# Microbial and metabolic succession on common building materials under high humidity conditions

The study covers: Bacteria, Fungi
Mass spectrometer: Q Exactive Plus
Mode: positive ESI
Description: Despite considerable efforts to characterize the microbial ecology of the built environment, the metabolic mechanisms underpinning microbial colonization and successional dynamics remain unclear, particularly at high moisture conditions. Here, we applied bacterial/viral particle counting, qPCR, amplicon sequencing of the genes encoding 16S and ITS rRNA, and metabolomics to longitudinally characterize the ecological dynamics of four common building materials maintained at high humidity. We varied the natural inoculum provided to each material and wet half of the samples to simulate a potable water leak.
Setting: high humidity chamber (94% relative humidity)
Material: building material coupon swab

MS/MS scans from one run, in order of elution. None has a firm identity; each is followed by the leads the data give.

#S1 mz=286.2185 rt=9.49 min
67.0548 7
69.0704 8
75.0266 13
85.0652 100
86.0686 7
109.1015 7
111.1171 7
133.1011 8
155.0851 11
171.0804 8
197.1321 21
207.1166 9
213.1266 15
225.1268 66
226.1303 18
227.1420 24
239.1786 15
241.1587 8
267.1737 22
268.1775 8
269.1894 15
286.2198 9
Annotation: Small ions: 111.1171 C8H15+, 109.1015 C8H13+, 85.0652 C5H9O+, 69.0704 C5H9+, 67.0548 C5H7+.

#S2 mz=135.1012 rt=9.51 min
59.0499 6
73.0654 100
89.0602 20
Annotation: Likely 2-(2-Ethoxyethoxy)ethanol, CCOCCOCCO (C6H14O3, [M+H]+). Likely class: Organooxygen compounds.
Peaks: m/z 59.0499 C3H7O+ (C3H8O2 lost) | m/z 73.0654 C4H9O+ from *CCOCC | m/z 89.0602 C4H9O2+ (C2H6O lost)
Possible structures for C6H14O3 [M+H]+ (probability): 80% 2-(2-Ethoxyethoxy)ethanol, CCOCCOCCO | 20% not listed

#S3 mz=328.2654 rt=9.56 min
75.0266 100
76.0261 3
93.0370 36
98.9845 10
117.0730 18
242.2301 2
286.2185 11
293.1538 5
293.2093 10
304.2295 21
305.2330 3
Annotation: Candidate ion formulas, none certain: C19H38NOS+, score 0.42. Mass differences fit C3H6 to 286.2185.

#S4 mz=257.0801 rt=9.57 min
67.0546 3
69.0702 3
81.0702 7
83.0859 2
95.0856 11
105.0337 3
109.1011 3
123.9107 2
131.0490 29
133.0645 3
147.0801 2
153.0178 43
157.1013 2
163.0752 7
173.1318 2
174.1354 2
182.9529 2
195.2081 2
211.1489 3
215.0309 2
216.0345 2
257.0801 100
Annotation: Likely Pinocembrin, O=C1CC(c2ccccc2)Oc2cc(O)cc(O)c21 (C15H12O4, [M+H]+). Likely class: Flavonoids.
Peaks: m/z 67.0546 C5H7+ | m/z 105.0337 C7H5O+ benzoyl | m/z 131.0490 C9H7O+ | m/z 133.0645 C9H9O+ | m/z 153.0178 C7H5O4+ | m/z 157.1013 C12H13+ (C3O4 lost) | m/z 257.0801 C15H13O4+ (precursor)
Possible structures for C15H12O4 [M+H]+ (probability): 77% Pinocembrin, O=C1CC(c2ccccc2)Oc2cc(O)cc(O)c21 | 6% Pinocembrin chalcone, O=C(C=Cc1ccccc1)c1c(O)cc(O)cc1O | 17% not listed

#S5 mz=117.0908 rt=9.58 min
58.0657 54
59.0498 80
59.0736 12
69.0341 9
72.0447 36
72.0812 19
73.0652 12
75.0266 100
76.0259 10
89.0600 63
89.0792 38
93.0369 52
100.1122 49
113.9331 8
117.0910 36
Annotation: Best ion formula, uncertain: C6H13O2+. Much of the strong signal is not assigned to this ion.

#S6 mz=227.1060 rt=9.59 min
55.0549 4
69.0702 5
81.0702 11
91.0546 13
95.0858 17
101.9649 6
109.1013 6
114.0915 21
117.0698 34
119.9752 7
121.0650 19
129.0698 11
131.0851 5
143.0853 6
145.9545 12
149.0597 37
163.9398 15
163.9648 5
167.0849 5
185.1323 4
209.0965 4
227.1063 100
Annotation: [M+H]+ of C15H14O2; best candidate, uncertain: Pinosylvin methyl ether, COc1cc(O)cc(C=Cc2ccccc2)c1.
Peaks: m/z 55.0549 C4H7+ | m/z 69.0702 C5H9+ | m/z 81.0702 C6H9+ | m/z 91.0546 C7H7+ | m/z 95.0858 C7H11+ | m/z 117.0698 C9H9+ | m/z 121.0650 C8H9O+ | m/z 129.0698 C10H9+ (C5H6O2 lost) | m/z 131.0851 C10H11+ (C5H4O2 lost) | m/z 143.0853 C11H11+ (C4H4O2 lost) | m/z 149.0597 C9H9O2+ (C6H6 lost) | m/z 167.0849 C13H11+ (C2H4O2 lost) | m/z 209.0965 C15H13O+ (H2O lost) | m/z 227.1063 C15H15O2+ (precursor)
Possible structures for C15H14O2 [M+H]+ (probability): 51% Pinosylvin methyl ether, COc1cc(O)cc(C=Cc2ccccc2)c1 | 49% not listed

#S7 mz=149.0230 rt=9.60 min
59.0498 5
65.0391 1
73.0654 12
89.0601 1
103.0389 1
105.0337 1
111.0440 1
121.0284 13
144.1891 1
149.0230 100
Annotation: Composition C8H5O3+; not identified further.

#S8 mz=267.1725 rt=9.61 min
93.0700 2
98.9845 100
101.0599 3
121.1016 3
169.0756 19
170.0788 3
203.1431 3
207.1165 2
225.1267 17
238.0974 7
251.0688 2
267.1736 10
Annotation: Best ion formula, uncertain: C19H23O+. A better scan would help confirm this. Much of the strong signal is not assigned to this ion.

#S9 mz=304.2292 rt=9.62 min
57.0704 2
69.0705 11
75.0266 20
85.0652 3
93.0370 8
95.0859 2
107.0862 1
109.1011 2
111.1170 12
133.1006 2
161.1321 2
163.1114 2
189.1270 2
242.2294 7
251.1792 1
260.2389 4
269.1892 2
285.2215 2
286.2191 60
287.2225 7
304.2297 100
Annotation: Candidate ion formulas, none certain: C16H34NO2S+, score 0.56. The first would be C16H33NO2S as [M+H]+. Under C16H34NO2S+: fragment formulas: 286.2191 C16H32NOS+, 111.1170 C8H15+, 93.0370 C3H9OS+, 85.0652 C5H9O+, 75.0266 C3H7S+, 69.0705 C5H9+. Mass differences fit H2O to 286.2191.

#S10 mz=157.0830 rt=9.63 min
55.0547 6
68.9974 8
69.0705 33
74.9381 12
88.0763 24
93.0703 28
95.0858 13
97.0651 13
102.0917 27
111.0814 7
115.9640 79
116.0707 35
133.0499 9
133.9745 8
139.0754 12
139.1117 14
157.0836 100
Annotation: Best ion formula, uncertain: C6H14NaO3+. This ion alone may not settle the call. Much of the strong signal is not assigned to this ion.

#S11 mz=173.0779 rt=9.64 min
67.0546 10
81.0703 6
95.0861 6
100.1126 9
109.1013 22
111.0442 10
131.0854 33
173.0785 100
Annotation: Best ion formula, uncertain: C6H14NaO4+. A better scan would help confirm this.

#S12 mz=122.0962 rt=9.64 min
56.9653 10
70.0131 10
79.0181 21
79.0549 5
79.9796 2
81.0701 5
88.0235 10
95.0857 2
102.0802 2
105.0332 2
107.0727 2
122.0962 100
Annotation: Composition C8H12N+; not identified further. A better scan would help confirm this.

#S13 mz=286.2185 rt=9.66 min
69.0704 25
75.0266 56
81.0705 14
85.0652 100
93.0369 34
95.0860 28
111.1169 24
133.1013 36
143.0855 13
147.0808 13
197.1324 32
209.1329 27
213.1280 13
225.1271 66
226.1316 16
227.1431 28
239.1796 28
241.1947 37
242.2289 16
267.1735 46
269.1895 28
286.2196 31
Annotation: Mass differences fit CO2 to 242.2289. Small ions: 143.0855 C11H11+, 133.1013 C10H13+, 111.1169 C8H15+, 95.0860 C7H11+, 85.0652 C5H9O+, 81.0705 C6H9+, 69.0704 C5H9+.

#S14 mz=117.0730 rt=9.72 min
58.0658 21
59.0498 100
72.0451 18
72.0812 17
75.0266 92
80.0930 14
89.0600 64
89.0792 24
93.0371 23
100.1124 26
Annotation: Mass differences fit CO to 89.0792, C3H6 to 75.0266.

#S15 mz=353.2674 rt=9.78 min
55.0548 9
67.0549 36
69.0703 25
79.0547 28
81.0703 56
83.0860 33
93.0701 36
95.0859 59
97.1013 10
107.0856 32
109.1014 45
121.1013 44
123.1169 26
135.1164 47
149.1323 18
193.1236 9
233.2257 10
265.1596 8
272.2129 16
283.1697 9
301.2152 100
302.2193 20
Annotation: Likely formula C21H36O4 ([M+H]+, ion C21H37O4+).
Peaks: m/z 55.0548 C4H7+ | m/z 67.0549 C5H7+ | m/z 69.0703 C5H9+ | m/z 79.0547 C6H7+ | m/z 81.0703 C6H9+ | m/z 83.0860 C6H11+ | m/z 93.0701 C7H9+ | m/z 95.0859 C7H11+ | m/z 97.1013 C7H13+ | m/z 107.0856 C8H11+ | m/z 109.1014 C8H13+ | m/z 121.1013 C9H13+ | m/z 123.1169 C9H15+ | m/z 135.1164 C10H15+ | m/z 149.1323 C11H17+ | m/z 233.2257 C17H29+ | m/z 272.2129 C19H28O+• | m/z 301.2152 C20H29O2+ (CH8O2 lost)

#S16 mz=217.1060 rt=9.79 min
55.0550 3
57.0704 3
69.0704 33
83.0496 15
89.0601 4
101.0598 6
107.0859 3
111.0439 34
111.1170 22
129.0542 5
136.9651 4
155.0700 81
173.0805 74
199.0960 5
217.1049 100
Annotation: Candidate ion formulas, none certain: C10H17O5+, score 0.74. The first would be C10H16O5 as [M+H]+. Under C10H17O5+: fragments: 199.0960 C10H15O4+, 173.0805 C8H13O4+, 155.0700 C8H11O3+, 129.0542 C6H9O3+, 111.1170 C8H15+, 111.0439 C6H7O2+, 107.0859 C8H11+, 101.0598 C5H9O2+, 89.0601 C4H9O2+, 83.0496 C5H7O+, 69.0704 C5H9+, 55.0550 C4H7+.

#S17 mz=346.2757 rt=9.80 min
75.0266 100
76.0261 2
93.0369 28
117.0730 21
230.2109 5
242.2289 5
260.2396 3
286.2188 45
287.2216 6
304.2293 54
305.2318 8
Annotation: Candidate ion formulas, none certain: C19H40NO2S+, score 0.11. Mass differences fit C3H6 to 304.2293.

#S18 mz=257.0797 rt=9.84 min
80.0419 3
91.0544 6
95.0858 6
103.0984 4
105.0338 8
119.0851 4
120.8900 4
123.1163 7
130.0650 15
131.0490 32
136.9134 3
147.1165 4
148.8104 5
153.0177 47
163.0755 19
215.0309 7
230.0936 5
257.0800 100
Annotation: Likely Pinocembrin, O=C1CC(c2ccccc2)Oc2cc(O)cc(O)c21 (C15H12O4, [M+H]+). Likely class: Flavonoids.
Peaks: m/z 91.0544 C7H7+ benzyl/tropylium | m/z 105.0338 C7H5O+ benzoyl | m/z 131.0490 C9H7O+ | m/z 153.0177 C7H5O4+ | m/z 257.0800 C15H13O4+ (precursor)
Possible structures for C15H12O4 [M+H]+ (probability): 76% Pinocembrin, O=C1CC(c2ccccc2)Oc2cc(O)cc(O)c21 | 6% Pinocembrin chalcone, O=C(C=Cc1ccccc1)c1c(O)cc(O)cc1O | 18% not listed

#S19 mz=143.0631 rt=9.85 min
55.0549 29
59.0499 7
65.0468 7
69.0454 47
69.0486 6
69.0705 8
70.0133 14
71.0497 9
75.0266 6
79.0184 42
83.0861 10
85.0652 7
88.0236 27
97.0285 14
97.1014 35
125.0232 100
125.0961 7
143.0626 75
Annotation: Best ion formula, uncertain: C6H11N2S+. This spectrum alone may not be enough to confirm it.

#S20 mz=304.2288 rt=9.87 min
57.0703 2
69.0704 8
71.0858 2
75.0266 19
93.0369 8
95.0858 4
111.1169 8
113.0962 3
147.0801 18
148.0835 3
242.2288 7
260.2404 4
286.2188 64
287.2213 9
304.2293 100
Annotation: Candidate ion formulas, none certain: C16H34NO2S+, score 0.42. Mass differences fit H2O to 286.2188. Small ions: 111.1169 C8H15+, 95.0858 C7H11+, 69.0704 C5H9+.

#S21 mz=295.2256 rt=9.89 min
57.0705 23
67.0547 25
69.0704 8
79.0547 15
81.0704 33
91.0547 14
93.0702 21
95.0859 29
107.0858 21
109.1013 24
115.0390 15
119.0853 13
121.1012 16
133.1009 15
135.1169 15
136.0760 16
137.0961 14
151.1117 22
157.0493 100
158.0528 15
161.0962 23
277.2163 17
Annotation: Best ion formula, uncertain: C18H31O3+.
Peaks: m/z 57.0705 C4H9+ | m/z 67.0547 C5H7+ | m/z 69.0704 C5H9+ | m/z 79.0547 C6H7+ | m/z 81.0704 C6H9+ | m/z 91.0547 C7H7+ | m/z 93.0702 C7H9+ | m/z 95.0859 C7H11+ | m/z 107.0858 C8H11+ | m/z 109.1013 C8H13+ | m/z 115.0390 C5H7O3+ | m/z 119.0853 C9H11+ | m/z 121.1012 C9H13+ | m/z 133.1009 C10H13+ | m/z 135.1169 C10H15+ | m/z 137.0961 C9H13O+ | m/z 151.1117 C10H15O+ | m/z 161.0962 C11H13O+ | m/z 277.2163 C18H29O2+ (H2O lost)

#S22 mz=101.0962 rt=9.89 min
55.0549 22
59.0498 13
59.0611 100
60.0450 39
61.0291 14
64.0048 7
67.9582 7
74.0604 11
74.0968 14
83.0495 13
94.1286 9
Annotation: Best ion formula, uncertain: C6H13O+. Much of the strong signal is not assigned to this ion.
